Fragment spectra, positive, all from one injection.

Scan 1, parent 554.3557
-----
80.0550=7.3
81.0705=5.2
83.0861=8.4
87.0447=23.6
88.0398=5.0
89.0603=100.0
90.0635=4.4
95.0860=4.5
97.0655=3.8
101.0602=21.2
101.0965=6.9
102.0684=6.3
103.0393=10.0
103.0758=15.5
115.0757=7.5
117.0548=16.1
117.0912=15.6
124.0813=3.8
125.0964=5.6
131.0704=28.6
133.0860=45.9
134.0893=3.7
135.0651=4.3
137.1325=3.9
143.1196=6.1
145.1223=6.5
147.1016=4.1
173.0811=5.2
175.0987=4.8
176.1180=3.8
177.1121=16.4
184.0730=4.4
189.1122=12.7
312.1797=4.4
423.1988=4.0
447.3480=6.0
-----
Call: By mass alone: 101.0602 C5H9O2+, 89.0603 C4H9O2+, 87.0447 C4H7O2+. Often a marker: 89.0603 (polyethylene glycol unit); isomers are possible. Candidate ion formulas, none certain: C26H52NO11+, score 0.10. It comes off at 4.2 min.

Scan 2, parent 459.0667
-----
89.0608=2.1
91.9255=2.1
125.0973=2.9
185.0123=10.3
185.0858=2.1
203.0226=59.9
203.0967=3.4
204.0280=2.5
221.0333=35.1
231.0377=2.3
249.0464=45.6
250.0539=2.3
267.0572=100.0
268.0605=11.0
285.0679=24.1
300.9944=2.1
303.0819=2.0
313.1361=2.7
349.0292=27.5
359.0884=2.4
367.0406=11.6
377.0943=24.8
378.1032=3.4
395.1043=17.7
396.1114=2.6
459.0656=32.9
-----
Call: Candidate ion formulas, none certain: C12H21N4O11P2+, score 0.17. It comes off at 1.0 min.

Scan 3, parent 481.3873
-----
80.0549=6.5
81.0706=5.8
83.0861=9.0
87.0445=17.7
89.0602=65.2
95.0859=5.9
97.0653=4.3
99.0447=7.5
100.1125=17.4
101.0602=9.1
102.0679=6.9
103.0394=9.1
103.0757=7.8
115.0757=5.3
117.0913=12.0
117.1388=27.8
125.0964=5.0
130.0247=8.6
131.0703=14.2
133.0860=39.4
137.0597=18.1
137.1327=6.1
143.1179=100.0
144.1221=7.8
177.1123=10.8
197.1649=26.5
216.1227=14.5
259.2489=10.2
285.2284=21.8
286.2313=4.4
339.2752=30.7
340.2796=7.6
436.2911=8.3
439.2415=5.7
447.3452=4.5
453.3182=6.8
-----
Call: By mass alone: 117.1388 C6H17N2+, 89.0602 C4H9O2+, 87.0445 C4H7O2+. Often a marker: 89.0602 (polyethylene glycol unit); isomers are possible. It comes off at 3.7 min.

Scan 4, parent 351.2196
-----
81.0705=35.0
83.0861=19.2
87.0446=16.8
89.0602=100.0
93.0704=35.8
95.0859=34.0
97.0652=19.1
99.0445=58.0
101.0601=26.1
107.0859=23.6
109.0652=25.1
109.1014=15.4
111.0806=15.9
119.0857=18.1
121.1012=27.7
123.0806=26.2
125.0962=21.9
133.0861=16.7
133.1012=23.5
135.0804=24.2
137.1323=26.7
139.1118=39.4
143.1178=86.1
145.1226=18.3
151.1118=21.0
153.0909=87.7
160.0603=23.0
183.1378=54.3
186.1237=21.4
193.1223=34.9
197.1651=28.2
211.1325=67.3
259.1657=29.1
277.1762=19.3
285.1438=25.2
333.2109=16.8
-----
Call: Losses from the precursor: H2O to 333.2109. By mass alone: 99.0445 C5H7O2+, 93.0704 C7H9+, 89.0602 C4H9O2+. Often a marker: 89.0602 (polyethylene glycol unit); isomers are possible. It comes off at 3.4 min.

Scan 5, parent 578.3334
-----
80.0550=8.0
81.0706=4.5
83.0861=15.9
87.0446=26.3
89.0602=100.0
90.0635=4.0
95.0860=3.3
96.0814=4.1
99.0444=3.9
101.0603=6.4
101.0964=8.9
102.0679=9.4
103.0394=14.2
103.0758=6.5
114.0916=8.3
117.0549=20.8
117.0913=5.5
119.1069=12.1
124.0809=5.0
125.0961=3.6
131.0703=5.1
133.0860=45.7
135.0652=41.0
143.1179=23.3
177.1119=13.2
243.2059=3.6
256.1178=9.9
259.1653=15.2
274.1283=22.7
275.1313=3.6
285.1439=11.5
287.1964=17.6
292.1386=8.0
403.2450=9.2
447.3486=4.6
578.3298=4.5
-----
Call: By mass alone: 117.0549 C5H9O3+, 89.0602 C4H9O2+, 87.0446 C4H7O2+. Often a marker: 89.0602 (polyethylene glycol unit); isomers are possible. It comes off at 3.6 min.

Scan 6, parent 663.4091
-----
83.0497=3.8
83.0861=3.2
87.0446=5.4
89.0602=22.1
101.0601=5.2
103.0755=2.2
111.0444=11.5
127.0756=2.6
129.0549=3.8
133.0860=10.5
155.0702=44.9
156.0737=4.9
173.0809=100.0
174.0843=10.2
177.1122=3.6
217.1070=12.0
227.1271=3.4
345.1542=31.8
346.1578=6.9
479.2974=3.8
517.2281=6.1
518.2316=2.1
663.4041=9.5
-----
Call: By mass alone: 111.0444 C6H7O2+, 89.0602 C4H9O2+, 87.0446 C4H7O2+. Often a marker: 89.0602 (polyethylene glycol unit); isomers are possible. It comes off at 4.2 min.

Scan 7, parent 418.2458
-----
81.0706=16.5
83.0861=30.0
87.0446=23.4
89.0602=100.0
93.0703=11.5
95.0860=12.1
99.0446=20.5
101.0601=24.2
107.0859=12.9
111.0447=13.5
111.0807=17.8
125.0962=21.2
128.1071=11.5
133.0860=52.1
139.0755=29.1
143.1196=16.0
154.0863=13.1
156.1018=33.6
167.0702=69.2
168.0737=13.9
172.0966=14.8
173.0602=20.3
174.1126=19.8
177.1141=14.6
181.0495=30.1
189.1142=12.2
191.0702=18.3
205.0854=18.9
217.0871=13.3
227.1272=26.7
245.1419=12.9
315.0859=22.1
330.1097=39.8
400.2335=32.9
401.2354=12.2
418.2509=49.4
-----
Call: Tentative composition C20H36NO8+. This scan alone may not settle the call. It comes off at 3.5 min.

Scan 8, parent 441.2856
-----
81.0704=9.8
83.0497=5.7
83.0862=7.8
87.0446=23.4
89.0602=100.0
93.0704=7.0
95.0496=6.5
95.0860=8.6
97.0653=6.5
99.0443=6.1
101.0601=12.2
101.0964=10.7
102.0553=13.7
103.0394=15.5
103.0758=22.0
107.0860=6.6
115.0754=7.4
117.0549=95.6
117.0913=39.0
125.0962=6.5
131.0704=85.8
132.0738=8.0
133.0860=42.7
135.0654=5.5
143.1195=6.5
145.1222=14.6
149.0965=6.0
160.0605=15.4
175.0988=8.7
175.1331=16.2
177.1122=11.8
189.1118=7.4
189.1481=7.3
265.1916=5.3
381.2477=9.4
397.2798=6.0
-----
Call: By mass alone: 117.0913 C6H13O2+, 117.0549 C5H9O3+, 89.0602 C4H9O2+. Often a marker: 89.0602 (polyethylene glycol unit); isomers are possible. It comes off at 3.5 min.

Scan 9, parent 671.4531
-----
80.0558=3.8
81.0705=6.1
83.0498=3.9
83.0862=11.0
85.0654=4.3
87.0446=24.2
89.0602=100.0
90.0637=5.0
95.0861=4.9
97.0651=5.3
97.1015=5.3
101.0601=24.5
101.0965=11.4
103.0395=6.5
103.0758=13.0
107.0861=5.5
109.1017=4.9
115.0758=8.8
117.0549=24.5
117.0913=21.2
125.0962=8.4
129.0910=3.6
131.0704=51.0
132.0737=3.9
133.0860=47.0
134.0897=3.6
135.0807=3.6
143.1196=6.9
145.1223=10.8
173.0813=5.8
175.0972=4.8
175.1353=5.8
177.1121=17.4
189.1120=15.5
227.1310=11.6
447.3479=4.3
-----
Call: By mass alone: 117.0549 C5H9O3+, 101.0601 C5H9O2+, 89.0602 C4H9O2+. Often a marker: 89.0602 (polyethylene glycol unit); isomers are possible. Candidate ion formulas, none certain: C40H63O8+, score 0.52. If right, neutral C40H62O8, [M+H]+. It comes off at 4.7 min.

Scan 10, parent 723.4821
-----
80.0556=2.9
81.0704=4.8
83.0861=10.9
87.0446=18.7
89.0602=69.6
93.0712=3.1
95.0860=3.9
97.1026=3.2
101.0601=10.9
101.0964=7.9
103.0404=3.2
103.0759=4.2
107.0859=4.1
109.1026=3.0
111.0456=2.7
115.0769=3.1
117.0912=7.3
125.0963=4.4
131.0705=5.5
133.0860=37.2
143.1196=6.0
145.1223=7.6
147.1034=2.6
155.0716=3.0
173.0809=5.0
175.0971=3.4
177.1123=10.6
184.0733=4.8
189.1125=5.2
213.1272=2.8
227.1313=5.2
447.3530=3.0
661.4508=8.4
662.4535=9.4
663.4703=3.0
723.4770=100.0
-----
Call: By mass alone: 89.0602 C4H9O2+, 87.0446 C4H7O2+, 83.0861 C6H11+. Often a marker: 89.0602 (polyethylene glycol unit); isomers are possible. It comes off at 4.8 min.

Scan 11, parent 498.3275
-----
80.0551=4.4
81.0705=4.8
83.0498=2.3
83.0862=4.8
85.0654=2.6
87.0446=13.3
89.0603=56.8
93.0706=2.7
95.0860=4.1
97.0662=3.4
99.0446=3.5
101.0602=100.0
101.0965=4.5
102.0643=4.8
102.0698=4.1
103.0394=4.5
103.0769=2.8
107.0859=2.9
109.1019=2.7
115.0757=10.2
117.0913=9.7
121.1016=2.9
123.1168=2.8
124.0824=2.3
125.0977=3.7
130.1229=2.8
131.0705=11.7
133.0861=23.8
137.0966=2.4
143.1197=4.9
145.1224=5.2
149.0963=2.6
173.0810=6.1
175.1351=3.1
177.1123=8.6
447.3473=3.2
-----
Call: Fragment formulas: 101.0602 C5H9O2+, 89.0603 C4H9O2+, 87.0446 C4H7O2+. C23H48NO10+; most likely C23H44O10 as [M+NH4]+. No structure assigned. It comes off at 4.4 min.
Possible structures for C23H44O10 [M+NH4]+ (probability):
  7% C=CC(=O)OCCOCCOCCOCCOCCOCCOCCOCCOCCCC
  3% C=CCOCCOCCOCCOCCOCCOCCOCCOCCOCCOC=C
  90% something else

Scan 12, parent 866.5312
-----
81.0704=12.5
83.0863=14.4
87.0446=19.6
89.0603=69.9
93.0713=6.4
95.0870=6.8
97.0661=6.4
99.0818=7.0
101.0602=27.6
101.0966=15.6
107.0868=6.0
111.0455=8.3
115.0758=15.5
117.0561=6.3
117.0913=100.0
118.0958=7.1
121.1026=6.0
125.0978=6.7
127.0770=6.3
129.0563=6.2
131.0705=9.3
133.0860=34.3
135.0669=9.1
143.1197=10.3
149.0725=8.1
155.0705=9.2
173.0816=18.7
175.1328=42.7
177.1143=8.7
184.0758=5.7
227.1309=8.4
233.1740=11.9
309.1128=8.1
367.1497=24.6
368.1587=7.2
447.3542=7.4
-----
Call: By mass alone: 117.0913 C6H13O2+, 101.0602 C5H9O2+, 89.0603 C4H9O2+. Often a marker: 89.0603 (polyethylene glycol unit); isomers are possible. It comes off at 4.8 min.

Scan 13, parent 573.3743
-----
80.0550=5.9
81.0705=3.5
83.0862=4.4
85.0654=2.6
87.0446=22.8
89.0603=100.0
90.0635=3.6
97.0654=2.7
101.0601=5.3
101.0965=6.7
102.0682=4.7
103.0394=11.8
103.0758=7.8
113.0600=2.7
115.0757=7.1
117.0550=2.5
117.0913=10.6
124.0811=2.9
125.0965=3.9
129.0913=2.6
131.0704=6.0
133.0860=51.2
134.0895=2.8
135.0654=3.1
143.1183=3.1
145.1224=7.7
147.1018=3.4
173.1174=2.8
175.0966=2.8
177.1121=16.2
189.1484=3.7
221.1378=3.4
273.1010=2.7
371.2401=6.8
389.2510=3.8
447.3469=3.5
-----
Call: By mass alone: 103.0394 C4H7O3+, 89.0603 C4H9O2+, 87.0446 C4H7O2+. Often a marker: 89.0603 (polyethylene glycol unit); isomers are possible. Candidate ion formulas, none certain: C29H53N2O9+, score 0.56. It comes off at 3.7 min.

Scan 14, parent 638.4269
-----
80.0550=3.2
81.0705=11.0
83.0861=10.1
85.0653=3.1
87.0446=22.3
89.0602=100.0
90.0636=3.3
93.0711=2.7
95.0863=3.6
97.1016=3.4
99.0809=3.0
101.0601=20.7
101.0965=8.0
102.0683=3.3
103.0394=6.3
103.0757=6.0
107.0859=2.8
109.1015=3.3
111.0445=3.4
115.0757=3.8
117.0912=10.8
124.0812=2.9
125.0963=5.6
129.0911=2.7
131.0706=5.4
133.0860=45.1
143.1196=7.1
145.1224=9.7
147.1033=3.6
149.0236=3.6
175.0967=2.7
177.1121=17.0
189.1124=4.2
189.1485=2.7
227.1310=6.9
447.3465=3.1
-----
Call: Candidate ion formulas, none certain: C35H60NO9+, score 0.71. If right, neutral C35H56O9, [M+NH4]+. Under C35H60NO9+: main product ions: 101.0601 C5H9O2+, 87.0446 C4H7O2+, 81.0705 C6H9+. It comes off at 4.8 min.

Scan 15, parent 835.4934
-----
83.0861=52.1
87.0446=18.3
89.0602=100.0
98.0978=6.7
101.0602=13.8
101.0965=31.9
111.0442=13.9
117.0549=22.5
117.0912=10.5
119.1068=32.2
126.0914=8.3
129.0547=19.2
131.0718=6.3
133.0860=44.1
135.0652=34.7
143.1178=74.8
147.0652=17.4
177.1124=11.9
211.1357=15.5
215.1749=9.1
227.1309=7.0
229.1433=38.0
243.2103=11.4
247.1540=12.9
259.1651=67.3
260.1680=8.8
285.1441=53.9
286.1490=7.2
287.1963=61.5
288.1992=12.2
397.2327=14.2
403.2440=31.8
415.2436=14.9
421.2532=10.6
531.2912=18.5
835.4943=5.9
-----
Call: By mass alone: 119.1068 C6H15O2+, 89.0602 C4H9O2+, 83.0861 C6H11+. Often a marker: 89.0602 (polyethylene glycol unit); isomers are possible. It comes off at 4.6 min.

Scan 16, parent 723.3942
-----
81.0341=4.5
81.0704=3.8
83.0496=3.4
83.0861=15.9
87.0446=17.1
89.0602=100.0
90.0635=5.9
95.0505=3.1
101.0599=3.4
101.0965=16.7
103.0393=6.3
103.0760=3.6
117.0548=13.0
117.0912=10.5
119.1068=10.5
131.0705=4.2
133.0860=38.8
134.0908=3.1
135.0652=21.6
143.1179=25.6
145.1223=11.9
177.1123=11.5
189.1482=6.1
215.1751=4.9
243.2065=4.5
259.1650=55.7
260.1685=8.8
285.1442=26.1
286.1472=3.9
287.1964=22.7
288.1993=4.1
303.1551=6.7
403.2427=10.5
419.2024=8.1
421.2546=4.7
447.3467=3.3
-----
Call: By mass alone: 101.0965 C6H13O+, 89.0602 C4H9O2+, 87.0446 C4H7O2+. Often a marker: 89.0602 (polyethylene glycol unit); isomers are possible. It comes off at 3.7 min.

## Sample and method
Listed for the study as a whole: Homo sapiens, environmental samples
Acquired on: Orbitrap (Q-Exactive)
Preparation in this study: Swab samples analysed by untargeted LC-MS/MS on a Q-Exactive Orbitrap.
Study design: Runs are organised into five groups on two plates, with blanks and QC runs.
Material: swab
